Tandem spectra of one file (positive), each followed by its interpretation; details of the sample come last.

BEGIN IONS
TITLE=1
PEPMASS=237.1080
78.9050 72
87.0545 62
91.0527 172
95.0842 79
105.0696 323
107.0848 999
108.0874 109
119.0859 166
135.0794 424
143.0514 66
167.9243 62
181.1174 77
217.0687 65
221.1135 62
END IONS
Ranked ion formulas (unconfirmed): C9H13N6O2+ (score 0.21, explains 64%). By mass alone: 119.0859 C9H11+, 87.0545 C3H7N2O+. RT 3.7 min.

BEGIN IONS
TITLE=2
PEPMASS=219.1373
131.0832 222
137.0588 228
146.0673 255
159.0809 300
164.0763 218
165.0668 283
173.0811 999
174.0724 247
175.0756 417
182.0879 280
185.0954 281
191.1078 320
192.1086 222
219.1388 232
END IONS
Likely formula C14H18O2 ([M+H]+, ion C14H19O2+). Some main peaks are unassigned, so the spectrum may be mixed. RT 6.1 min.

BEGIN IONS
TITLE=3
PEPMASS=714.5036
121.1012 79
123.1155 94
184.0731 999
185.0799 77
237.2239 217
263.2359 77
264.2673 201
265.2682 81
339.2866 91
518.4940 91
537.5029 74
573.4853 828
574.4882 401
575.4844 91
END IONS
Tentative composition C39H73NO8P+. Likely class: Glycerophospholipids. Confidence 0.87. RT 11.2 min.
Annotated peaks: 573.4853 C37H65O4+; 537.5029 C38H65O+; 518.4940 C34H64NO2+; 339.2866 C21H39O3+; 264.2673 C18H34N+; 263.2359 C18H31O+; 185.0799 C9H13O4+; 184.0731 C5H15NO4P+; 123.1155 C9H15+; 121.1012 C9H13+

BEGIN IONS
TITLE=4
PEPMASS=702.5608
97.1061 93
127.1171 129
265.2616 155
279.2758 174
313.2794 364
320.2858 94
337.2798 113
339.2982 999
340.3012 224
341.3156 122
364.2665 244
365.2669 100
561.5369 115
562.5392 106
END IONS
No confident match or formula. RT 12.9 min.

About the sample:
Source: Homo sapiens
Acquired on: maXis
Method: organic extract, maXis
Material: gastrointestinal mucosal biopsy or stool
Title: Human dataset
